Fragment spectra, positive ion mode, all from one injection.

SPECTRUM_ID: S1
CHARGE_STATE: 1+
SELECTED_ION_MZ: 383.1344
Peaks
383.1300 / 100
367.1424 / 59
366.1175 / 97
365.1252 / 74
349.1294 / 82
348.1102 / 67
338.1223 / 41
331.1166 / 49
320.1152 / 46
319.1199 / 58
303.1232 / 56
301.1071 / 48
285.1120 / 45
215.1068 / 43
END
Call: Probably not a sample metabolite as such: calcium adduct ion, CaC15H28O7Na+. RT 3.1 min.

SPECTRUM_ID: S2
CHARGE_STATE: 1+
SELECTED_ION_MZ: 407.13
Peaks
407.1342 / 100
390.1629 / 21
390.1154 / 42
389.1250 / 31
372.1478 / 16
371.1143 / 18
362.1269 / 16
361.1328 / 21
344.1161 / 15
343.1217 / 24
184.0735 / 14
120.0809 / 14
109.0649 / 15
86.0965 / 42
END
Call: Small ions: 120.0809 C8H10N+, 109.0649 C7H9O+, 86.0965 C5H12N+. Formula: undetermined. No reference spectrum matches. RT 3.1 min.

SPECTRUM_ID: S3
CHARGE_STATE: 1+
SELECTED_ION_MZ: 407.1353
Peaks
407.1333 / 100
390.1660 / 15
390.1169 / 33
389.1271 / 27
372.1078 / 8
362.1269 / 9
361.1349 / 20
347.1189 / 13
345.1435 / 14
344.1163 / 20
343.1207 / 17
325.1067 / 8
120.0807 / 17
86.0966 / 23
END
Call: Small ions: 120.0807 C8H10N+, 86.0966 C5H12N+. Formula: undetermined. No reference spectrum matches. RT 2.9 min.

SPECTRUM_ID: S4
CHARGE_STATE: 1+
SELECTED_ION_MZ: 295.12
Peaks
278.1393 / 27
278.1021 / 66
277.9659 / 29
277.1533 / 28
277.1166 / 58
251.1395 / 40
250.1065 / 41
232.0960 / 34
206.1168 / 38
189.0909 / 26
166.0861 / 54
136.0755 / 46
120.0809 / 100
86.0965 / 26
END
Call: Small ions: 136.0755 C8H10NO+, 120.0809 C8H10N+, 86.0965 C5H12N+. Formula: undetermined. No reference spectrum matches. RT 2.9 min.

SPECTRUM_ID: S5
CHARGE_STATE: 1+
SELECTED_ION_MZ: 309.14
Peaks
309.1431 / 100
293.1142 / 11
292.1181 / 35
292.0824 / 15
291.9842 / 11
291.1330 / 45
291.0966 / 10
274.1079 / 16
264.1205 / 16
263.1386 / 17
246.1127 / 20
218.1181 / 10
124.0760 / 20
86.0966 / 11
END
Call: Probably not a sample metabolite as such: calcium adduct ion, CaC12H29O4S+. RT 2.8 min.

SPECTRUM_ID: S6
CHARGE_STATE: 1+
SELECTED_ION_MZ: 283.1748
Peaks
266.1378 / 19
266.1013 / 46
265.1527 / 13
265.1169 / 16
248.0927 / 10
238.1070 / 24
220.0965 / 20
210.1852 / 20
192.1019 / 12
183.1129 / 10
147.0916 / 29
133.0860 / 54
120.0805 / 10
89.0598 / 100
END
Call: Small ions: 147.0916 C9H11N2+, 133.0860 C6H13O3+, 120.0805 C8H10N+, 89.0598 C4H9O2+. Formula: undetermined. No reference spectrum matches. RT 2.9 min.

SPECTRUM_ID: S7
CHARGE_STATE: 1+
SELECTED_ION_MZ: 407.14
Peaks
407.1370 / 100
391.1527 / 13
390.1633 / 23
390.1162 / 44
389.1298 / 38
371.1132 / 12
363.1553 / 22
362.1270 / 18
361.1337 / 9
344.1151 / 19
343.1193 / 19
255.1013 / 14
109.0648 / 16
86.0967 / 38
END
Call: Small ions: 109.0648 C7H9O+, 86.0967 C5H12N+. Formula: undetermined. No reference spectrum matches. RT 2.8 min.

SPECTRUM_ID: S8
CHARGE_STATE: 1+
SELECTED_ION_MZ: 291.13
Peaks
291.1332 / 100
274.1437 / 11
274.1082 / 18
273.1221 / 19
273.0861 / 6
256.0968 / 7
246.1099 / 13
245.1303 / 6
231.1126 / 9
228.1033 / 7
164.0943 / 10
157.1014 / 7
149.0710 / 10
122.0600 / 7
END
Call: Small ions: 122.0600 C7H8NO+. Formula: undetermined. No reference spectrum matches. RT 3.1 min.

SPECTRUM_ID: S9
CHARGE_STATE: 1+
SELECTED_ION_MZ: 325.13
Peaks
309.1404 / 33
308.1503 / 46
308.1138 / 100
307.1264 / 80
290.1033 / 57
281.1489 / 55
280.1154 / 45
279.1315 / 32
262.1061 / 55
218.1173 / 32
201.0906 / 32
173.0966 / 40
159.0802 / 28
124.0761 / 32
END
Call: Probably not a sample metabolite as such: calcium adduct ion, CaC13H23N3O4+. RT 3.2 min.

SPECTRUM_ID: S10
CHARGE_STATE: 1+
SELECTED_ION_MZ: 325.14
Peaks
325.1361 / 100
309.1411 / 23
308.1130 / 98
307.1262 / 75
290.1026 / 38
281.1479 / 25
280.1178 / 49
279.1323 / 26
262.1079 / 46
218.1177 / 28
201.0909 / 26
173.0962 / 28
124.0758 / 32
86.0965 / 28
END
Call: Small ions: 124.0758 C7H10NO+, 86.0965 C5H12N+. Formula: undetermined. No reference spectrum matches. RT 2.9 min.

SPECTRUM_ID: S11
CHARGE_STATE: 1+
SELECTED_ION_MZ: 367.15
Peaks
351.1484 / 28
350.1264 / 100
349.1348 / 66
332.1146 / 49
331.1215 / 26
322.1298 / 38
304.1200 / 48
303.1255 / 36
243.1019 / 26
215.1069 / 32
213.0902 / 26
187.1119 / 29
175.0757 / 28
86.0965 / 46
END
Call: Small ions: 86.0965 C5H12N+. Formula: undetermined. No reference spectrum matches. RT 2.9 min.

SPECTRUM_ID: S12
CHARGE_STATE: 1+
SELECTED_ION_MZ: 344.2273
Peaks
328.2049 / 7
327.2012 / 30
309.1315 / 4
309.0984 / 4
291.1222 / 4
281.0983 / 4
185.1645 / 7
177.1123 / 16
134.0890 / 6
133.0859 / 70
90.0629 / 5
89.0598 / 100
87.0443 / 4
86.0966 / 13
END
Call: Small ions: 133.0859 C6H13O3+, 89.0598 C4H9O2+, 86.0966 C5H12N+. Formula: undetermined. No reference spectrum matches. RT 3.2 min.

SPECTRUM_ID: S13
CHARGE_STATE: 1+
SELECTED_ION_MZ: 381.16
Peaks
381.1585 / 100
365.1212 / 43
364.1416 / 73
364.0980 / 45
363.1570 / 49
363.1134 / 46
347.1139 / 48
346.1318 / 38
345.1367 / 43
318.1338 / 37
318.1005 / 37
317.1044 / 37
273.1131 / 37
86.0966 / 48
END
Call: Probably not a sample metabolite as such: calcium adduct ion, CaC18H30N2O2Cl+. RT 3.2 min.

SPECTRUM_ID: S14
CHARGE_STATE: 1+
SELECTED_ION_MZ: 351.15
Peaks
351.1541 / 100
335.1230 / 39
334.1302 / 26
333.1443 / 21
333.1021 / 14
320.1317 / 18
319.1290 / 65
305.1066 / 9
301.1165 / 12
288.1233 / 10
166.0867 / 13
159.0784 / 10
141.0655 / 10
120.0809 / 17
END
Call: Small ions: 166.0867 C9H12NO2+, 141.0655 C6H9N2O2+, 120.0809 C8H10N+. Formula: undetermined. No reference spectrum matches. RT 3.0 min.

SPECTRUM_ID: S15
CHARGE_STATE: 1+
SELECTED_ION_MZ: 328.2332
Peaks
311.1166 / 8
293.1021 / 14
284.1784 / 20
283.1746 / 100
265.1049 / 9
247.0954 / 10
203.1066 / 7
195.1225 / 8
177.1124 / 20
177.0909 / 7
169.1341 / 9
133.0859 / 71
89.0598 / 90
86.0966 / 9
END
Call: Small ions: 169.1341 C9H17N2O+, 89.0598 C4H9O2+, 86.0966 C5H12N+. Formula: undetermined. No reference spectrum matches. RT 2.9 min.

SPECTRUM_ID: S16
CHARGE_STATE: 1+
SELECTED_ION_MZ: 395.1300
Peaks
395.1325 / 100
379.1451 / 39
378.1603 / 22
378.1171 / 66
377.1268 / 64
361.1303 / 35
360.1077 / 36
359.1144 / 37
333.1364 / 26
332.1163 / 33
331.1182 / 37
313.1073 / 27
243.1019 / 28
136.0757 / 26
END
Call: Reads as metal adduct ion. RT 3.1 min.

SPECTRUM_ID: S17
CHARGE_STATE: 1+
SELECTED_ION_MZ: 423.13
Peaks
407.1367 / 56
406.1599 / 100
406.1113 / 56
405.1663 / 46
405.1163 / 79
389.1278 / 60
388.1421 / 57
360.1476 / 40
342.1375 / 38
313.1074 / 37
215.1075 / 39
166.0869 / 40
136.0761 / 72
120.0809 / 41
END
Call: Small ions: 166.0869 C9H12NO2+, 136.0761 C8H10NO+, 120.0809 C8H10N+. Formula: undetermined. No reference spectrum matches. RT 3.0 min.

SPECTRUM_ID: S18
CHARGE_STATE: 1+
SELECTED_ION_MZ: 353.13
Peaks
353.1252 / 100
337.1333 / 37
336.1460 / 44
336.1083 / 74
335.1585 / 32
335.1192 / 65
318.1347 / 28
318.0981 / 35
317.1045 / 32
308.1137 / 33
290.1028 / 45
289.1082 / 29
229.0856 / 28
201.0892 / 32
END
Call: Formula: undetermined. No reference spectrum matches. RT 3.1 min.

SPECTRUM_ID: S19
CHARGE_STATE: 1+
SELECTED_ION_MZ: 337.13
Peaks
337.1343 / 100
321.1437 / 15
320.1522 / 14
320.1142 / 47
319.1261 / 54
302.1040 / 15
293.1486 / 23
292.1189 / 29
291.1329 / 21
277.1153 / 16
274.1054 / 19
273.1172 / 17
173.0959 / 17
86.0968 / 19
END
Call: Reads as metal adduct ion. RT 2.9 min.

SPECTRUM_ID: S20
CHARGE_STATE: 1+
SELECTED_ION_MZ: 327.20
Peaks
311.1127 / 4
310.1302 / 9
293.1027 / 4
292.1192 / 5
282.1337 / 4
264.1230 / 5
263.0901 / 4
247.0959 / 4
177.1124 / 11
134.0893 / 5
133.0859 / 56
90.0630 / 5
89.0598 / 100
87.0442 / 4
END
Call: Small ions: 133.0859 C6H13O3+, 89.0598 C4H9O2+. Formula: undetermined. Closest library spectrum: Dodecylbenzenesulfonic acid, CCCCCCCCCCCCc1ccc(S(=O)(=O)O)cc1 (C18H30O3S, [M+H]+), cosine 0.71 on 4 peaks; too weak to name it. RT 3.3 min.

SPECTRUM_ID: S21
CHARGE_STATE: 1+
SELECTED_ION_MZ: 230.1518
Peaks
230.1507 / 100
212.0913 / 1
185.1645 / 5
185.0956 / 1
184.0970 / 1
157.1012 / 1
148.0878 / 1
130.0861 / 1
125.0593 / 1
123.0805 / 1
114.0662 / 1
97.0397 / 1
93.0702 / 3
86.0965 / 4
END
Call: Small ions: 130.0861 C6H12NO2+, 123.0805 C8H11O+, 114.0662 C4H8N3O+, 97.0397 C4H5N2O+, 93.0702 C7H9+, 86.0965 C5H12N+. Formula: undetermined. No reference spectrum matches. RT 2.8 min.

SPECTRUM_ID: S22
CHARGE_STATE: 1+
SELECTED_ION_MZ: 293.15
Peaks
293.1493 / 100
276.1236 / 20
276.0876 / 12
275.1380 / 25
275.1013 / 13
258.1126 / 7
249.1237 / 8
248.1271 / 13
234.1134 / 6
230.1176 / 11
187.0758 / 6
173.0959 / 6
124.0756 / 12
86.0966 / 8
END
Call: Small ions: 124.0756 C7H10NO+, 86.0966 C5H12N+. Formula: undetermined. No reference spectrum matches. RT 3.2 min.

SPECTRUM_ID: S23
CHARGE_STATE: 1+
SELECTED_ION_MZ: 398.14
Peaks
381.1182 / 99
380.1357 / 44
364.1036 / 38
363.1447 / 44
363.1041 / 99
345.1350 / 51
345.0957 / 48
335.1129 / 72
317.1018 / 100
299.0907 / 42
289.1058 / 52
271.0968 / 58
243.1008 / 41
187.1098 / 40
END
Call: Reads as metal adduct ion. RT 3.0 min.

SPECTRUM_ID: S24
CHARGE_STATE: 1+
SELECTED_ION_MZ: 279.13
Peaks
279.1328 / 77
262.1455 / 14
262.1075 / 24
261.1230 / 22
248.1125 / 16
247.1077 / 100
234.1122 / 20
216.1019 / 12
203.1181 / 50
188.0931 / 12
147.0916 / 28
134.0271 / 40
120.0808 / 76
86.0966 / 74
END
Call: Small ions: 120.0808 C8H10N+, 86.0966 C5H12N+. Formula: undetermined. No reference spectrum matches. RT 3.3 min.

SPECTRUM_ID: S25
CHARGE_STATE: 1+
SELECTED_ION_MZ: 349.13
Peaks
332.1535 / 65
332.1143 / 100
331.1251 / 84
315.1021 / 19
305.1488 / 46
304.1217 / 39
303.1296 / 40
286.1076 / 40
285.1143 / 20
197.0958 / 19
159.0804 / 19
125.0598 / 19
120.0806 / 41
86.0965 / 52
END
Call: Small ions: 125.0598 C7H9O2+, 120.0806 C8H10N+, 86.0965 C5H12N+. Formula: undetermined. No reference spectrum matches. RT 2.9 min.

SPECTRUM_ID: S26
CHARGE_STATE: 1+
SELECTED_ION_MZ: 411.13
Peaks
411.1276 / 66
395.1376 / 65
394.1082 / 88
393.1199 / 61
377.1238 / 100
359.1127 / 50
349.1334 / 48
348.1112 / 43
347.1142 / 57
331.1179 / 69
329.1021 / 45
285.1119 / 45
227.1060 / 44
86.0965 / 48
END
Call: Small ions: 86.0965 C5H12N+. Formula: undetermined. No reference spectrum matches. RT 2.9 min.

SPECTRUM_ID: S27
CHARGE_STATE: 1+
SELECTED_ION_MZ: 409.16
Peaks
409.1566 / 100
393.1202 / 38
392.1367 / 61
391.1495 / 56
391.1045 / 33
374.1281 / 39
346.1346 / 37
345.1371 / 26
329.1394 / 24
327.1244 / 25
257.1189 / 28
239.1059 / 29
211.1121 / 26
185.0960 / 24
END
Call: Formula: undetermined. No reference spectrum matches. RT 3.0 min.

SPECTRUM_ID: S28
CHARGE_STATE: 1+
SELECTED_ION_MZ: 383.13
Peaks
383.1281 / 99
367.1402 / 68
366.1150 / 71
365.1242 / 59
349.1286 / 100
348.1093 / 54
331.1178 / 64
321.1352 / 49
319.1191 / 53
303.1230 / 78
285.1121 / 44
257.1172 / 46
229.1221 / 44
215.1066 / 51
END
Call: Probably not a sample metabolite as such: calcium adduct ion, CaC16H27N2O4S+. RT 3.3 min.

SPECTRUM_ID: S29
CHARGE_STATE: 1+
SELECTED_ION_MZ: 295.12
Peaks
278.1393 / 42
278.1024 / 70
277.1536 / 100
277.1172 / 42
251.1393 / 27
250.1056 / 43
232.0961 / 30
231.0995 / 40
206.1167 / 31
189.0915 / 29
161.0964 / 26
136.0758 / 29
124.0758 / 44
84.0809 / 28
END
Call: Small ions: 136.0758 C8H10NO+, 124.0758 C7H10NO+, 84.0809 C5H10N+. Formula: undetermined. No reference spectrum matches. RT 3.4 min.

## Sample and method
Source given for the study: environmental samples
Instrument: Q Exactive
Preparation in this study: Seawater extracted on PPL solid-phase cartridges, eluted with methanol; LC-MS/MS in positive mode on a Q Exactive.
Material: seawater dissolved organic matter
Extract: PPL solid-phase extraction
Method: positive mode
Data set: Marine DOM Hawaii K-Bay Survey
Accession: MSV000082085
